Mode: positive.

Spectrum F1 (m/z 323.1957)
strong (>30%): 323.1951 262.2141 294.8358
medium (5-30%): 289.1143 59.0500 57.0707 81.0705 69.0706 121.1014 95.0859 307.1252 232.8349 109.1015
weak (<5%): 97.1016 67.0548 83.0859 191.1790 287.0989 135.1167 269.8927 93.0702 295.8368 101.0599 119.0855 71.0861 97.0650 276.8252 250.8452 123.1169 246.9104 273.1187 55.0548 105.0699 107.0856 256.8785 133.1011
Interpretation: By mass alone: 135.1167 C10H15+, 133.1011 C10H13+, 123.1169 C9H15+, 121.1014 C9H13+, 119.0855 C9H11+, 109.1015 C8H13+, 107.0856 C8H11+, 105.0699 C8H9+, 101.0599 C5H9O2+, 97.1016 C7H13+, 97.0650 C6H9O+, 95.0859 C7H11+, 93.0702 C7H9+, 83.0859 C6H11+, 81.0705 C6H9+, 71.0861 C5H11+, 69.0706 C5H9+, 67.0548 C5H7+, 59.0500 C3H7O+, 57.0707 C4H9+, 55.0548 C4H7+. No confident formula. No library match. Retention 26.4 min.

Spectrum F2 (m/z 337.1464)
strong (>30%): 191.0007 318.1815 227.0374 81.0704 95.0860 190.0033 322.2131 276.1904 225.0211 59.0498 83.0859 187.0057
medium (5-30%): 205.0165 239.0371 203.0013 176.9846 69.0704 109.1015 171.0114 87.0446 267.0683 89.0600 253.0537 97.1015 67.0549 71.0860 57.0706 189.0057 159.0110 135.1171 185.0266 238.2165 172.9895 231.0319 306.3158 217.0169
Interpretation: By mass alone: 135.1171 C10H15+, 109.1015 C8H13+, 97.1015 C7H13+, 95.0860 C7H11+, 89.0600 C4H9O2+, 87.0446 C4H7O2+, 83.0859 C6H11+, 81.0704 C6H9+, 71.0860 C5H11+, 69.0704 C5H9+, 67.0549 C5H7+, 59.0498 C3H7O+, 57.0706 C4H9+. No confident formula. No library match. Retention 26.4 min.

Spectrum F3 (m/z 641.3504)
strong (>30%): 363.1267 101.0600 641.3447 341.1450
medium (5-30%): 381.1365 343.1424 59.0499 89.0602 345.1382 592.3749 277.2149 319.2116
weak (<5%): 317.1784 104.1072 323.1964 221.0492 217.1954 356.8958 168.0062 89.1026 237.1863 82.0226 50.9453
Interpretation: By mass alone: 101.0600 C5H9O2+, 89.0602 C4H9O2+, 59.0499 C3H7O+. No confident formula. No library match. Retention 26.5 min.

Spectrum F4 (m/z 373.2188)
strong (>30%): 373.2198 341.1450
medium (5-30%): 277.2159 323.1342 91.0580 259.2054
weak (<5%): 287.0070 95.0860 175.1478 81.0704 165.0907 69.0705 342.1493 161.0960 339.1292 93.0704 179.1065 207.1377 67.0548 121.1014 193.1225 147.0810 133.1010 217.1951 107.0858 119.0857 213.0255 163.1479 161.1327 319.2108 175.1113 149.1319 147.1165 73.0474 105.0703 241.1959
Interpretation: By mass alone: 163.1479 C12H19+, 161.1327 C12H17+, 133.1010 C10H13+, 121.1014 C9H13+, 119.0857 C9H11+, 107.0858 C8H11+, 105.0703 C8H9+, 95.0860 C7H11+, 93.0704 C7H9+, 81.0704 C6H9+, 69.0705 C5H9+, 67.0548 C5H7+. No confident formula. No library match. Retention 26.5 min.

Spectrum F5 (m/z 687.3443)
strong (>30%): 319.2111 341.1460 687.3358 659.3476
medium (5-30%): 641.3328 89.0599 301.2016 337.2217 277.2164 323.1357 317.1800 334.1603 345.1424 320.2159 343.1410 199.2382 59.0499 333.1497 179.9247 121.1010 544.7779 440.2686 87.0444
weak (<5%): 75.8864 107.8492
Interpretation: By mass alone: 121.1010 C9H13+, 89.0599 C4H9O2+, 87.0444 C4H7O2+, 59.0499 C3H7O+. No confident formula. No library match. Retention 26.5 min.

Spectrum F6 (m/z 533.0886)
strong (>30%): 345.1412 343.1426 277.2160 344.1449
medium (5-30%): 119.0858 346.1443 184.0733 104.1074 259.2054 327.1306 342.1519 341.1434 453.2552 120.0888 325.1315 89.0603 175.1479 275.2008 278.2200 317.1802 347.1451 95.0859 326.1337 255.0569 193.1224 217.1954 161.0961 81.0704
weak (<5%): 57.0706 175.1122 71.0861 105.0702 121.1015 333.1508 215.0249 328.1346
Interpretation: By mass alone: 119.0858 C9H11+, 104.1074 C5H14NO+, 95.0859 C7H11+, 89.0603 C4H9O2+, 81.0704 C6H9+. No confident formula. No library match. Retention 26.5 min.

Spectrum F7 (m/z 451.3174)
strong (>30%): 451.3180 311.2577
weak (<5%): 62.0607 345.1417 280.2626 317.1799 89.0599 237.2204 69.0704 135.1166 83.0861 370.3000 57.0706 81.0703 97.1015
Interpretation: By mass alone: 62.0607 C2H8NO+. Candidate ion formulas, none certain: C25H43N2O5+ (score 0.13, explains 73%). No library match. Retention 26.5 min.

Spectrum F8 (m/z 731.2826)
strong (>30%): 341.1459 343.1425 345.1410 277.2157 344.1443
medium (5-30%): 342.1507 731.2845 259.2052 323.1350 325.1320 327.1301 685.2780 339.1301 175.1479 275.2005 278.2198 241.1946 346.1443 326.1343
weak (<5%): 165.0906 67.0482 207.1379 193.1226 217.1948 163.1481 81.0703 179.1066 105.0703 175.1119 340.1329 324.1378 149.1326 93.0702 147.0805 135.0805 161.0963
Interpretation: Precursor loses CH2O2 to 685.2780. Candidate ion formulas, none certain: C27H47N4O19+ (score 0.41, explains 95%). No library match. Retention 26.5 min.

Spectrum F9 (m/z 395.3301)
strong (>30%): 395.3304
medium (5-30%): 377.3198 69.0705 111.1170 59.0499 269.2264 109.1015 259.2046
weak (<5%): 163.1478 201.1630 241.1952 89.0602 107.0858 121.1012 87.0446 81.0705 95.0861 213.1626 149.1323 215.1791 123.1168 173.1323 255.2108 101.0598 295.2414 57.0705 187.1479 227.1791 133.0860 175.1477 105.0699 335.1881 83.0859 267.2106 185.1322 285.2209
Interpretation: Best ion formula, uncertain: C28H43O+. Retention 26.5 min.
Possible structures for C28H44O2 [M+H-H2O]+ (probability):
18% 25-hydroxyvitamin D2, C=C1CCC(O)CC1=CC=C1CCCC2(C)C1CCC2C(C)C=CC(C)C(C)(C)O
8% C=C1CCC(O)CC1=CC=C1CCCC2(C)C(C(C)C=CCC(C)(C)O)CCC12C
74% other
Annotated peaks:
57.0705 C4H9+
59.0499 C3H7O+
69.0705 C5H9+
81.0705 C6H9+
83.0859 C6H11+
95.0861 C7H11+
105.0699 C8H9+
107.0858 C8H11+
109.1015 C8H13+
111.1170 C8H15+
121.1012 C9H13+
123.1168 C9H15+
149.1323 C11H17+
163.1478 C12H19+
173.1323 C13H17+
175.1477 C13H19+
185.1322 C14H17+
187.1479 C14H19+
215.1791 C16H23+ (loss of C12H20O)
227.1791 C17H23+ (loss of C11H20O)
241.1952 C18H25+ (loss of C10H18O)
255.2108 C19H27+ (loss of C9H16O)
267.2106 C20H27+ (loss of C8H16O)
269.2264 C20H29+ (loss of C8H14O)
285.2209 C20H29O+ (loss of C8H14)
377.3198 C28H41+ (loss of H2O)
395.3304 precursor

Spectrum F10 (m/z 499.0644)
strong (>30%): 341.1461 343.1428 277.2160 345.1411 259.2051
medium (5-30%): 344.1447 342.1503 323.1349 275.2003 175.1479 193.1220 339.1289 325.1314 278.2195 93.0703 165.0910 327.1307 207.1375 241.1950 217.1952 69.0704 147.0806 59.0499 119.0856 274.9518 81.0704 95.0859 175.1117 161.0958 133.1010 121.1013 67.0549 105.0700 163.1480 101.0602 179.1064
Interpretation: By mass alone: 163.1480 C12H19+, 133.1010 C10H13+, 121.1013 C9H13+, 119.0856 C9H11+, 105.0700 C8H9+, 101.0602 C5H9O2+, 95.0859 C7H11+, 93.0703 C7H9+, 81.0704 C6H9+, 69.0704 C5H9+, 67.0549 C5H7+, 59.0499 C3H7O+. No confident formula. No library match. Retention 26.5 min.

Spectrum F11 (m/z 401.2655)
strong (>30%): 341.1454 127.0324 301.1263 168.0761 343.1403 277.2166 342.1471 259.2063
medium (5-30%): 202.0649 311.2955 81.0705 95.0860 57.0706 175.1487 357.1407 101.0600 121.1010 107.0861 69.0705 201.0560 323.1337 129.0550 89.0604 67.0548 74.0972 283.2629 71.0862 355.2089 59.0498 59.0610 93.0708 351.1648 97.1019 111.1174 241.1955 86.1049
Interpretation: By mass alone: 129.0550 C6H9O3+, 121.1010 C9H13+, 111.1174 C8H15+, 107.0861 C8H11+, 101.0600 C5H9O2+, 97.1019 C7H13+, 95.0860 C7H11+, 93.0708 C7H9+, 89.0604 C4H9O2+, 81.0705 C6H9+, 74.0972 C4H12N+, 71.0862 C5H11+, 69.0705 C5H9+, 67.0548 C5H7+, 59.0610 C2H7N2+, 59.0498 C3H7O+, 57.0706 C4H9+. No confident formula. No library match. Retention 26.5 min.

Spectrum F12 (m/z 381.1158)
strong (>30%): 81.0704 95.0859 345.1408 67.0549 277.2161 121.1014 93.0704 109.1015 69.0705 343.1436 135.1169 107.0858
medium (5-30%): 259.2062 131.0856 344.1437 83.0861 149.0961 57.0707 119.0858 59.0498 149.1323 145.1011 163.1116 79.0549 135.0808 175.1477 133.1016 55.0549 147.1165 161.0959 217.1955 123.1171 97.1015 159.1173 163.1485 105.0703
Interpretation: Precursor loses HCl to 345.1408. By mass alone: 163.1485 C12H19+, 159.1173 C12H15+, 149.1323 C11H17+, 145.1011 C11H13+, 135.1169 C10H15+, 135.0808 C9H11O+, 133.1016 C10H13+, 131.0856 C10H11+, 123.1171 C9H15+, 121.1014 C9H13+, 119.0858 C9H11+, 109.1015 C8H13+, 107.0858 C8H11+, 105.0703 C8H9+, 97.1015 C7H13+, 95.0859 C7H11+, 93.0704 C7H9+, 83.0861 C6H11+, 81.0704 C6H9+, 79.0549 C6H7+, 69.0705 C5H9+, 67.0549 C5H7+, 59.0498 C3H7O+, 57.0707 C4H9+, 55.0549 C4H7+. Candidate ion formulas, none certain: C19H20ClF2N2O2+ (score 0.31, explains 82%). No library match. Retention 26.5 min.

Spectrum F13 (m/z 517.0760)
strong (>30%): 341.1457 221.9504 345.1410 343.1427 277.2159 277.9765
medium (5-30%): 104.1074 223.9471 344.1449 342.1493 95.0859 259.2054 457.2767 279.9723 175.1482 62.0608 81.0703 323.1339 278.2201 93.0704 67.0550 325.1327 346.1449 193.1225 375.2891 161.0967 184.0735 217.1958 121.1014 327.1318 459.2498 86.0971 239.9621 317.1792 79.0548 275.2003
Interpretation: By mass alone: 121.1014 C9H13+, 104.1074 C5H14NO+, 95.0859 C7H11+, 93.0704 C7H9+, 86.0971 C5H12N+, 81.0703 C6H9+, 79.0548 C6H7+, 67.0550 C5H7+, 62.0608 C2H8NO+. No confident formula. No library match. Retention 26.5 min.

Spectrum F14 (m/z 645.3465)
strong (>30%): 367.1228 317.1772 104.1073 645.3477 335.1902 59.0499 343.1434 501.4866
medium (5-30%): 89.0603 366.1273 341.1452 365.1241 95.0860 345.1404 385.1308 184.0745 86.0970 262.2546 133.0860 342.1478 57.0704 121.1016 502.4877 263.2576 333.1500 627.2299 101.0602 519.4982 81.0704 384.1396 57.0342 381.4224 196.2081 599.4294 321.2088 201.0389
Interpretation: By mass alone: 133.0860 C6H13O3+, 121.1016 C9H13+, 104.1073 C5H14NO+, 101.0602 C5H9O2+, 95.0860 C7H11+, 89.0603 C4H9O2+, 86.0970 C5H12N+, 81.0704 C6H9+, 59.0499 C3H7O+, 57.0704 C4H9+, 57.0342 C3H5O+. No confident formula. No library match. Retention 26.6 min.

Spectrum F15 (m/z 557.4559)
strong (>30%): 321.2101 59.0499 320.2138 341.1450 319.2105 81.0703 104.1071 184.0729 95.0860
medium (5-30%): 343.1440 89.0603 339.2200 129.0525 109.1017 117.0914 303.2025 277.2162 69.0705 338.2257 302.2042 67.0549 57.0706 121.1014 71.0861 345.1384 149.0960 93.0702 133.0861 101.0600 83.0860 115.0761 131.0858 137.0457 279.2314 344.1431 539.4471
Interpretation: By mass alone: 133.0861 C6H13O3+, 131.0858 C10H11+, 121.1014 C9H13+, 117.0914 C6H13O2+, 115.0761 C6H11O2+, 109.1017 C8H13+, 104.1071 C5H14NO+, 101.0600 C5H9O2+, 95.0860 C7H11+, 93.0702 C7H9+, 89.0603 C4H9O2+, 83.0860 C6H11+, 81.0703 C6H9+, 71.0861 C5H11+, 69.0705 C5H9+, 67.0549 C5H7+, 59.0499 C3H7O+, 57.0706 C4H9+. No confident formula. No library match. Retention 26.6 min.

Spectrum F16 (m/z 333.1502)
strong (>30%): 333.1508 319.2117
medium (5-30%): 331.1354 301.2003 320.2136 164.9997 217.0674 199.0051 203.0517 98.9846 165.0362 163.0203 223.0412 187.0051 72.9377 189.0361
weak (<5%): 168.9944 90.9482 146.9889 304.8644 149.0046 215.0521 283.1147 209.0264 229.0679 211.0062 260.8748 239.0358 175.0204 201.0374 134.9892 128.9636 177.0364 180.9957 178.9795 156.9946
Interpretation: Probably not a sample metabolite as such: iron adduct ion, FeC18H29O2+. Retention 26.6 min.

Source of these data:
Source: Bathymodiolus azoricus
Mass spectrometer: Q Exactive
Preparation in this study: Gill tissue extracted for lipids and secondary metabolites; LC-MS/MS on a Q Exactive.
Material: gill tissue
Dataset: Bathymodiolus comp
